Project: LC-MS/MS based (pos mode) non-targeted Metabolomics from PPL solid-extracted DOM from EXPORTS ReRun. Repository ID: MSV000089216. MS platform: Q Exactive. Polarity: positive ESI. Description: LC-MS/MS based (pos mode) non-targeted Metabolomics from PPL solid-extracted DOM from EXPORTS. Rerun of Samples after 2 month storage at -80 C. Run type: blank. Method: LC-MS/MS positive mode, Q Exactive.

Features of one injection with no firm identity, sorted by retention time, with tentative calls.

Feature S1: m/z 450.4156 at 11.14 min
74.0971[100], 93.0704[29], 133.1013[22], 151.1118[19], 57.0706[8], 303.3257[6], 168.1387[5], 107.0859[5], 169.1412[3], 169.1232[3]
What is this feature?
Fragments with one fitting formula: 168.1387 C10H18NO+, 151.1118 C10H15O+, 133.1013 C10H13+, 93.0704 C7H9+, 74.0971 C4H12N+. Formula: undetermined. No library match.

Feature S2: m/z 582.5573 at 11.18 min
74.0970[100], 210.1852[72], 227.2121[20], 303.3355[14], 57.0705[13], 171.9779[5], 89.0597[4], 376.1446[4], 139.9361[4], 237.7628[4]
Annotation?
Fragments with one fitting formula: 74.0970 C4H12N+, 57.0705 C4H9+. Formula: undetermined. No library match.

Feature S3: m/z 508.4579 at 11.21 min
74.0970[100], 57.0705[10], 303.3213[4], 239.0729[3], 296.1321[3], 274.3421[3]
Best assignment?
Fragments with one fitting formula: 74.0970 C4H12N+, 57.0705 C4H9+. Formula: undetermined. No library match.

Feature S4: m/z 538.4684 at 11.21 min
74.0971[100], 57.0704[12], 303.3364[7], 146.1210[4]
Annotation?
Ion formula probably C29H64NO7+. A better scan would help confirm this. Confidence 0.79.
Fragment ions: 57.0704 C4H9+

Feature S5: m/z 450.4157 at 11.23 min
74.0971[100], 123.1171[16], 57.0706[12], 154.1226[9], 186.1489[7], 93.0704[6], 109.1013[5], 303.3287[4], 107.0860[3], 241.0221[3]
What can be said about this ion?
Fragments with one fitting formula: 154.1226 C9H16NO+, 123.1171 C9H15+, 109.1013 C8H13+, 93.0704 C7H9+, 74.0971 C4H12N+. Formula: undetermined. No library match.

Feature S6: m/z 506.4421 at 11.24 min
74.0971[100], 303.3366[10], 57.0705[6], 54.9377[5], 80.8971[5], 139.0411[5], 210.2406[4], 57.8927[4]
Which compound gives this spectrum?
The ion is C28H60NO6+. Likely class: Organooxygen compounds. A better scan would help confirm this. Confidence 0.98.
Fragment ions: 57.0705 C4H9+

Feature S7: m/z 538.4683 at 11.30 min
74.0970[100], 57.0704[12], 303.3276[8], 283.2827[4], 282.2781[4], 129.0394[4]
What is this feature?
Ion formula probably C29H64NO7+. A better scan would help confirm this. Confidence 0.79.
Fragment ions: 57.0704 C4H9+

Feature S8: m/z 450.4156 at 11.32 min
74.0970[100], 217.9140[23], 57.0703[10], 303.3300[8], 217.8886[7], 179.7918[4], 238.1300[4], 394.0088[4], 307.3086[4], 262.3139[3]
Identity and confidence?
Fragments with one fitting formula: 74.0970 C4H12N+, 57.0703 C4H9+. Formula: undetermined. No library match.

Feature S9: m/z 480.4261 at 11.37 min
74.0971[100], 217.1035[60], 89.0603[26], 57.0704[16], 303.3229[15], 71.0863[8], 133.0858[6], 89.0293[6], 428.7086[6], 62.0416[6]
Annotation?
The ion is C26H58NO6+. Likely class: Organooxygen compounds. A better scan would help confirm this. Confidence 0.96.
Fragment ions: 57.0704 C4H9+; 71.0863 C5H11+

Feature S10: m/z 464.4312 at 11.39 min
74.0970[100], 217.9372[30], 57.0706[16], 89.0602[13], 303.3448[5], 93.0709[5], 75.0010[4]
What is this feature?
Fragments with one fitting formula: 89.0602 C4H9O2+, 74.0970 C4H12N+. Formula: undetermined. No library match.

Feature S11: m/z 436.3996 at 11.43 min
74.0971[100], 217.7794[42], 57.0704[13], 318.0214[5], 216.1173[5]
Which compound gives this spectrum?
The ion is C24H54NO5+. Likely class: Organooxygen compounds. A better scan would help confirm this. Confidence 0.97.
Fragment ions: 57.0704 C4H9+

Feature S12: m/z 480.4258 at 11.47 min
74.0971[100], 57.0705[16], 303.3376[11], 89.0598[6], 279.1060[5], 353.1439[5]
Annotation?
Ion formula probably C26H58NO6+. Likely class: Organooxygen compounds. Confidence 0.87.
Fragment ions: 57.0705 C4H9+

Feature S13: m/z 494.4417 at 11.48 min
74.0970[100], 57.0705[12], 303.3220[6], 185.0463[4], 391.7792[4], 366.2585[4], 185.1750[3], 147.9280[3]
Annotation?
Ion formula probably C27H60NO6+. This ion alone may not settle the call. Confidence 0.70.
Fragment ions: 57.0705 C4H9+; 74.0970 C4H12N+

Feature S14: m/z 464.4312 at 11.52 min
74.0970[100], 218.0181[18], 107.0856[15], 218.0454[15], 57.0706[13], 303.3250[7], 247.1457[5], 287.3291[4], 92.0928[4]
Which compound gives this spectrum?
Fragments with one fitting formula: 107.0856 C8H11+, 74.0970 C4H12N+. Formula: undetermined. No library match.

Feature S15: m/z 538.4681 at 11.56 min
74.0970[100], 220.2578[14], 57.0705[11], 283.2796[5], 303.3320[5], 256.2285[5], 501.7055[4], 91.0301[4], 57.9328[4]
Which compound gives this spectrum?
Fragments with one fitting formula: 74.0970 C4H12N+, 57.0705 C4H9+. Formula: undetermined. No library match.

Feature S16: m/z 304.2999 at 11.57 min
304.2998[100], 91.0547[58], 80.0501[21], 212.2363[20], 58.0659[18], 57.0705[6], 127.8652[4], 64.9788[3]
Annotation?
[M]+ of C21H38N; a weak lead is Benzododecinium, CCCCCCCCCCCC[N+](C)(C)Cc1ccccc1 or something close to it. Confidence 0.69.
Structure candidates for C21H38N [M]+, most likely first: 69% Benzododecinium, CCCCCCCCCCCC[N+](C)(C)Cc1ccccc1; 6% Cetylpyridinium, CCCCCCCCCCCCCCCC[n+]1ccccc1; 25% other
Fragment ions: 57.0705 C4H9+; 58.0659 C3H8N+; 80.0501 C5H6N+; 91.0547 C7H7+; 304.2998 C21H38N+ precursor

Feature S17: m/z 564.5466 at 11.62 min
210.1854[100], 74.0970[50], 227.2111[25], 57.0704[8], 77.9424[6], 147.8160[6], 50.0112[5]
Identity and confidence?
Fragments with one fitting formula: 74.0970 C4H12N+, 57.0704 C4H9+. Candidate ion formulas, none certain: C35H70N3O2+ 0.15. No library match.

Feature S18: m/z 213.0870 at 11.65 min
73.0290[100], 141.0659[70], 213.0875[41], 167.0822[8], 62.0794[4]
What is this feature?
C9H13N2O4+; most likely C9H12N2O4 as [M+H]+. No structure assigned. Confidence 0.84.
Structure candidates for C9H12N2O4 [M+H]+, most likely first: 15% 3-[3-(2-carboxyethyl)imidazol-3-ium-1-yl]propanoic acid, O=C([O-])CC[n+]1ccn(CCC(=O)O)c1; 85% other
Fragment ions: 73.0290 C3H5O2+; 141.0659 C6H9N2O2+ loss of C3H4O2; 167.0822 C8H11N2O2+ loss of CH2O2; 213.0875 C9H13N2O4+ precursor

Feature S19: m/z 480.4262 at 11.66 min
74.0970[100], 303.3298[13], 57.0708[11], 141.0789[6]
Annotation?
Ion formula probably C26H58NO6+. Likely class: Organooxygen compounds. A better scan would help confirm this. Confidence 0.85.
Fragment ions: 57.0708 C4H9+

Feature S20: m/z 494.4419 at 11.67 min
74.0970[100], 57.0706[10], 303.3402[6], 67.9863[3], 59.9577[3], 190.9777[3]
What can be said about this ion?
Ion formula probably C27H60NO6+. This ion alone may not settle the call. Confidence 0.69.
Fragment ions: 57.0706 C4H9+; 74.0970 C4H12N+

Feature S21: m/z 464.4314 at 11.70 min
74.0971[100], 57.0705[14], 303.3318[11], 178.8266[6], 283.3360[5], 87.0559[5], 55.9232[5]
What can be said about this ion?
Fragments with one fitting formula: 87.0559 C3H7N2O+, 74.0971 C4H12N+, 57.0705 C4H9+. Formula: undetermined. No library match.

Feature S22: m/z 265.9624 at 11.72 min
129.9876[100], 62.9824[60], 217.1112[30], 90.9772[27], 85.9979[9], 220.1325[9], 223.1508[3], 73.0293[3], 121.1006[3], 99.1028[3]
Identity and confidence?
Reads as inorganic or metal-containing ion. Confidence 0.80.

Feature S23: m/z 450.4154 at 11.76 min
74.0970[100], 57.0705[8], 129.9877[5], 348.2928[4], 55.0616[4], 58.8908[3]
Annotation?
Fragments with one fitting formula: 74.0970 C4H12N+, 57.0705 C4H9+. Formula: undetermined. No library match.

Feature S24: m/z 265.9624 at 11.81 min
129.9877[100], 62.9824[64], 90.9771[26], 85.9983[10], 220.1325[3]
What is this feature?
Reads as inorganic or metal-containing ion. Confidence 0.80.

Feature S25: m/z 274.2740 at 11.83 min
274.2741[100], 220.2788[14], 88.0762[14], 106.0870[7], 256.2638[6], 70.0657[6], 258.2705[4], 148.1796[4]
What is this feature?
The ion is C16H36NO2+. Confidence 1.00.
Structure candidates, most likely first: 30% Palmitic acid, CCCCCCCCCCCCCCCC(=O)O as [M+NH4]+; 13% Lauryldiethanolamine, CCCCCCCCCCCCN(CCO)CCO as [M+H]+; 57% other
Fragment ions: 70.0657 C4H8N+; 88.0762 C4H10NO+; 106.0870 C4H12NO2+; 256.2638 C16H34NO+ loss of H2O; 274.2741 C16H36NO2+ precursor

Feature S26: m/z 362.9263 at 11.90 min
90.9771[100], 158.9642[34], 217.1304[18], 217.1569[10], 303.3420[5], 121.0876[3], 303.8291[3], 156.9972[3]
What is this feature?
Probably not a sample metabolite as such: salt cluster ion, C5H5O10Na6+. A better scan would help confirm this. Confidence 0.92.

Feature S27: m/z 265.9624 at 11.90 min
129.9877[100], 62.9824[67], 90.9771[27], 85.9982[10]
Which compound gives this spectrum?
Reads as inorganic or metal-containing ion. Confidence 0.80.

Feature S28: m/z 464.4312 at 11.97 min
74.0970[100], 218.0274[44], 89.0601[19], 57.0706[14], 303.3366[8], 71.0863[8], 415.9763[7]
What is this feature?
The ion is C26H58NO5+. Likely class: Organooxygen compounds. A better scan would help confirm this. Confidence 0.97.
Fragment ions: 57.0706 C4H9+; 71.0863 C5H11+

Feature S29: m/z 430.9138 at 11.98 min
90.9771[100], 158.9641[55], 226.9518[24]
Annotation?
Probably not a sample metabolite as such: salt cluster ion, C6H6O12Na7+. Confidence 0.84.

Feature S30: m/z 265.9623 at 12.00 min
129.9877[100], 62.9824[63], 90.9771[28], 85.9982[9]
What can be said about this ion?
Reads as inorganic or metal-containing ion. Confidence 0.80.

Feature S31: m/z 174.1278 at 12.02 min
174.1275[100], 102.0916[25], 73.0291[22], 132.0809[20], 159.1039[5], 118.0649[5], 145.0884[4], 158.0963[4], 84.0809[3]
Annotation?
Likely 2,2,4-Trimethyl-1,2-dihydroquinoline, CC1=CC(C)(C)Nc2ccccc21 (C12H15N, [M+H]+).

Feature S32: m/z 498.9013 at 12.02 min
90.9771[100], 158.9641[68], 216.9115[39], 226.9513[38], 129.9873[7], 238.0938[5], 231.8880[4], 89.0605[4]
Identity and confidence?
Probably not a sample metabolite as such: salt cluster ion, C7H3O10F6Na6+. Confidence 0.96.

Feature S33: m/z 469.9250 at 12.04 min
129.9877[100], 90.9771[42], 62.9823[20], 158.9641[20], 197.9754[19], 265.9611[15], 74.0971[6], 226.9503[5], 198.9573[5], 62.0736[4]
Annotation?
Reads as inorganic or metal-containing ion. Confidence 0.80.

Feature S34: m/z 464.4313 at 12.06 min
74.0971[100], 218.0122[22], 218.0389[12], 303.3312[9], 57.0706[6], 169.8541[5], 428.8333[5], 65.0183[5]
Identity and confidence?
The ion is C26H58NO5+. Likely class: Organooxygen compounds. A better scan would help confirm this. Confidence 0.96.
Fragment ions: 57.0706 C4H9+
